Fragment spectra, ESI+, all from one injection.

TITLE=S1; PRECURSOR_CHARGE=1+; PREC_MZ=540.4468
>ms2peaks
x=89.0598 y=100
x=133.0860 y=71
x=327.2016 y=37 C14H31O8+
x=177.1124 y=19
x=283.2827 y=6
x=101.0710 y=6
x=87.0444 y=5 C4H7O2+
x=95.0854 y=5 C7H11+
x=57.0704 y=3
x=80.9481 y=2
x=221.1381 y=2
x=73.0288 y=2
x=71.0861 y=2
x=59.0610 y=2
$$$$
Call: Tentatively CCCCCCCCCCCCCCOCCOCCOCCOCCOCCOCCOCCO or a related isomer (C28H58O8, [M+NH4]+). Likely class: Organooxygen compounds. Retention 5.4 min.
Structure candidates for C28H58O8 [M+NH4]+, most likely first: CCCCCCCCCCCCCCOCCOCCOCCOCCOCCOCCOCCO, p=0.60; other, p=0.40

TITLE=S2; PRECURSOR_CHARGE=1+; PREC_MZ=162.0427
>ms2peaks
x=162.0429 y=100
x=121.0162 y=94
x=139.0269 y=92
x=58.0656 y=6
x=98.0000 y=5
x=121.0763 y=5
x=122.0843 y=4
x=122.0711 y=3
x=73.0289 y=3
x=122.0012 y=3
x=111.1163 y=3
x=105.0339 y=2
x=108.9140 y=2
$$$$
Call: Likely calcium adduct ion: CaC2H10N4O2+. Retention 5.2 min.

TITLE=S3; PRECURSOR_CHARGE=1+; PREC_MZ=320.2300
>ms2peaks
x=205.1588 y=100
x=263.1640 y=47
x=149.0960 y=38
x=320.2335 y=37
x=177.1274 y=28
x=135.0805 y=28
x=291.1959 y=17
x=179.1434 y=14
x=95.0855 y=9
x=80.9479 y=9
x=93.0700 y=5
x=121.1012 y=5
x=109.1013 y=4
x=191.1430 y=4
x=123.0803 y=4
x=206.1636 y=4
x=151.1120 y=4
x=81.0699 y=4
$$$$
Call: Tentative composition C20H31O3+. The selected precursor is its M+1 isotope peak. Retention 5.3 min.

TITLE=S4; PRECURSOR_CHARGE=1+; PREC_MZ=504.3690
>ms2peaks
x=315.2319 y=100 C21H31O2+ (loss of C9H19NO3)
x=149.1327 y=31 C11H17+
x=69.0702 y=29 C5H9+
x=95.0856 y=18 C7H11+
x=121.1013 y=15 C9H13+
x=81.0700 y=15 C6H9+
x=80.9480 y=14
x=191.1066 y=13 C12H15O2+
x=333.2418 y=13 C21H33O3+ (loss of C9H17NO2)
x=125.1327 y=8 C9H17+
x=107.0858 y=7 C8H11+
x=135.1168 y=7 C10H15+
x=119.0853 y=6 C9H11+
x=83.0859 y=6 C6H11+
x=57.0704 y=6 C4H9+
x=109.1014 y=5 C8H13+
x=137.1328 y=5 C10H17+
x=316.2344 y=5
$$$$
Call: Likely formula C30H46O5 ([M+NH4]+, ion C30H50NO5+). Retention 5.3 min.

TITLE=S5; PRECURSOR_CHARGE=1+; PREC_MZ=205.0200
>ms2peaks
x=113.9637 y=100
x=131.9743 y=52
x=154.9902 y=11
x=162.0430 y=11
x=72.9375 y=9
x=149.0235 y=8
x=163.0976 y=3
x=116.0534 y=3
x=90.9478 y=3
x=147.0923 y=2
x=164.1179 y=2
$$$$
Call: Reads as inorganic or metal-containing ion. Retention 5.3 min.

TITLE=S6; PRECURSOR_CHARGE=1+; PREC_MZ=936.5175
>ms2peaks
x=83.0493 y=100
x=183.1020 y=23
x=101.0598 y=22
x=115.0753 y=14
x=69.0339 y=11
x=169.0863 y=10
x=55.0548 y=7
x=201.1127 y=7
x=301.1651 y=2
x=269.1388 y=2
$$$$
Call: By mass alone: 69.0339 C4H5O+, 55.0548 C4H7+. Retention 5.3 min.

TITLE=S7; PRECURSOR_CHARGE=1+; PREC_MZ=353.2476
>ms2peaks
x=123.1169 y=100 C9H15+
x=135.1169 y=33 C10H15+
x=205.1953 y=30 C15H25+ (loss of C9H8O2)
x=109.1013 y=16 C8H13+
x=95.0856 y=12 C7H11+
x=81.0701 y=11 C6H9+
x=83.0855 y=7 C6H11+
x=149.1324 y=7 C11H17+
x=97.1016 y=6 C7H13+
x=131.0497 y=6 C9H7O+
x=93.0703 y=6 C7H9+
x=121.1017 y=6 C9H13+
x=80.9484 y=5
x=107.0860 y=5 C8H11+
x=67.0549 y=5 C5H7+
x=230.1412 y=4
x=124.1208 y=4
x=69.0706 y=4
$$$$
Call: Likely formula C24H32O2 ([M+H]+, ion C24H33O2+). Retention 5.4 min.
Structure candidates for C24H32O2 [M+H]+, most likely first: CC1CCC2C(C)(C)C3CC12CCC3(C)OC(=O)C=Cc1ccccc1, p=0.06; CC1=CCCC2(C)CCC(C(C)C)C(OC(=O)C=Cc3ccccc3)C12, p=0.06; other, p=0.88

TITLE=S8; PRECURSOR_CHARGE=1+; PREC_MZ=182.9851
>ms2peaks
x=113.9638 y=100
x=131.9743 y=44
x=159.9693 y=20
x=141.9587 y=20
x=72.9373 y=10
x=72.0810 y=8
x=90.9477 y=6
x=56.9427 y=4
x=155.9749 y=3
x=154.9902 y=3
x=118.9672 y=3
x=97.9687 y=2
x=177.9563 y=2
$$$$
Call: Reads as inorganic or metal-containing ion. Retention 5.4 min.

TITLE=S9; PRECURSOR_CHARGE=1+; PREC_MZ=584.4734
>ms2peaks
x=89.0598 y=100 C4H9O2+
x=133.0861 y=73 C6H13O3+
x=371.2276 y=27 C16H35O9+
x=177.1128 y=19 C8H17O4+
x=101.0712 y=8
x=85.1013 y=6 C6H13+
x=283.2829 y=6
x=57.0705 y=5 C4H9+
x=109.1013 y=5 C8H13+
x=95.0856 y=5 C7H11+
x=173.1328 y=5 C13H17+
x=81.0701 y=5 C6H9+
x=281.2949 y=4
x=544.7502 y=4
x=87.0441 y=4 C4H7O2+
x=282.2808 y=4 C18H36NO+
x=447.3476 y=4
x=472.3984 y=4 C27H54NO5+ (loss of C3H12O4)
$$$$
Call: Tentatively CCCCCCCCCCCCCCOCCOCCOCCOCCOCCOCCOCCOCCO or a related isomer (C30H62O9, [M+NH4]+). Likely class: Organooxygen compounds. Retention 5.3 min.
Structure candidates for C30H62O9 [M+NH4]+, most likely first: CCCCCCCCCCCCCCOCCOCCOCCOCCOCCOCCOCCOCCO, p=0.57; other, p=0.43

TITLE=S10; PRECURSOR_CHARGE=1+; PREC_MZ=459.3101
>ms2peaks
x=315.2318 y=100 C21H31O2+ (loss of C7H12O3)
x=149.1328 y=55 C11H17+
x=69.0702 y=54 C5H9+
x=191.1067 y=27 C12H15O2+
x=83.0858 y=22 C6H11+
x=107.0856 y=21 C8H11+
x=95.0856 y=19 C7H11+
x=93.0698 y=14 C7H9+
x=57.0704 y=14 C4H9+
x=121.1014 y=13 C9H13+
x=81.0701 y=13 C6H9+
x=109.1011 y=11 C8H13+
x=316.2347 y=11
x=125.1325 y=11 C9H17+
x=219.2121 y=11 C16H27+
x=135.1167 y=11 C10H15+
x=245.1537 y=10 C16H21O2+
x=163.1486 y=10 C12H19+
$$$$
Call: Tentatively Chaxine B, CC(C)C(C)C=CC(C)C1CCC2C(=CC(=O)OC3(C)CCC(O)CC3=O)C(=O)CCC21C or a related isomer (C28H42O5, [M+H]+). Likely class: Prenol lipids. Retention 5.3 min.
Structure candidates for C28H42O5 [M+H]+, most likely first: Chaxine B, CC(C)C(C)C=CC(C)C1CCC2C(=CC(=O)OC3(C)CCC(O)CC3=O)C(=O)CCC21C, p=0.41; CC(C)C(C)C=CC(C)C1CCC2C(=CC(=O)OC3CCC(C)(O)C(=O)C3)C(=O)CCC21C, p=0.16; other, p=0.43

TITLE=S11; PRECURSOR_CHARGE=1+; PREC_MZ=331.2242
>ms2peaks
x=331.2243 y=100 C19H32NaO3+ (precursor)
x=91.0545 y=11 C7H7+
x=95.0855 y=4 C7H11+
x=69.0701 y=4 C5H9+
x=80.9481 y=4
x=81.0702 y=4 C6H9+
x=97.1017 y=3 C7H13+
x=85.1024 y=3
x=328.7343 y=3
x=109.1012 y=3 C8H13+
x=57.0704 y=2 C4H9+
x=262.1469 y=2
x=83.0855 y=2 C6H11+
x=92.9471 y=2
x=66.9960 y=2
$$$$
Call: Tentative composition C19H32NaO3+. Another ion of the same compound would help confirm this. Retention 5.2 min.

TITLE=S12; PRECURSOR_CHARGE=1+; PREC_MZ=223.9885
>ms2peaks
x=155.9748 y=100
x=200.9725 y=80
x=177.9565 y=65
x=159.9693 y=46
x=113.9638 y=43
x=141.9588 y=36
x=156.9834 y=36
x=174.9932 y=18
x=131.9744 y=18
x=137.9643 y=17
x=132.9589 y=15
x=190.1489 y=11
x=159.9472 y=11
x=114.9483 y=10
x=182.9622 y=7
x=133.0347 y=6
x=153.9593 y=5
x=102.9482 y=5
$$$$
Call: Reads as inorganic or metal-containing ion. Retention 5.3 min.

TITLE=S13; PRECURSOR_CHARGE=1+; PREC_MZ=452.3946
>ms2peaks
x=89.0598 y=100
x=133.0860 y=67
x=239.1490 y=67 C10H23O6+
x=177.1123 y=9
x=151.0969 y=5 C6H15O4+
x=71.0860 y=5 C5H11+
x=195.1228 y=5 C8H19O5+
x=107.0704 y=4
x=85.1013 y=4
x=57.0704 y=3
x=240.1521 y=3
x=101.0710 y=2
$$$$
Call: Likely CCCCCCCCCCCCCCOCCOCCOCCOCCOCCO or a close isomer (C24H50O6, [M+NH4]+). Likely class: Organooxygen compounds. Retention 5.4 min.
Structure candidates for C24H50O6 [M+NH4]+, most likely first: CCCCCCCCCCCCCCOCCOCCOCCOCCOCCO, p=0.74; other, p=0.26

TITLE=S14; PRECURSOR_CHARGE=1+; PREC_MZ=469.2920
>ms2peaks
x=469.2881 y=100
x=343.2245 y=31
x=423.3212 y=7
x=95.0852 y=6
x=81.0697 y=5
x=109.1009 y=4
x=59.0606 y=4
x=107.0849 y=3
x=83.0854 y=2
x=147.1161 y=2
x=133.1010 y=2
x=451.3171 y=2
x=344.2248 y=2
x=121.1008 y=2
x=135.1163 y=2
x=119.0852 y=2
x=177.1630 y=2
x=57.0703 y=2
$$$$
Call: By mass alone: 135.1163 C10H15+, 133.1010 C10H13+, 121.1008 C9H13+, 119.0852 C9H11+, 109.1009 C8H13+, 107.0849 C8H11+, 95.0852 C7H11+, 83.0854 C6H11+, 81.0697 C6H9+, 59.0606 C2H7N2+, 57.0703 C4H9+. Retention 5.3 min.

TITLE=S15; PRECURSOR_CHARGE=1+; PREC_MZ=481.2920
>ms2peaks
x=481.2919 y=100 C28H42NaO5+ (precursor)
x=355.2246 y=37 C21H32NaO3+ (loss of C7H10O2)
x=356.2276 y=4
x=59.0608 y=1
x=95.0853 y=1
x=71.0858 y=1
x=80.9479 y=1
x=57.0704 y=1
x=133.1012 y=1
x=121.1011 y=1
x=101.0711 y=1
x=81.0702 y=1
x=109.1013 y=1
x=69.0703 y=1
x=93.0697 y=1
$$$$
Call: Likely formula C28H42O5 ([M+Na]+, ion C28H42NaO5+). Likely class: Prenol lipids. Retention 5.3 min.
Structure candidates for C28H42O5 [M+Na]+, most likely first: Chaxine B, CC(C)C(C)C=CC(C)C1CCC2C(=CC(=O)OC3(C)CCC(O)CC3=O)C(=O)CCC21C, p=0.30; CC(C)C(C)C=CC(C)C1CCC2C(=CC(=O)OC3CCC(C)(O)C(=O)C3)C(=O)CCC21C, p=0.05; other, p=0.65

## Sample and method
Source given for the study: environmental samples
Instrument: Q Exactive
Preparation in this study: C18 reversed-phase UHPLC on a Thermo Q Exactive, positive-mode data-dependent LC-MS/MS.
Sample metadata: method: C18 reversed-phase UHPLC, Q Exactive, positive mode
Data set: EMP 500 Metabolomics
Tags: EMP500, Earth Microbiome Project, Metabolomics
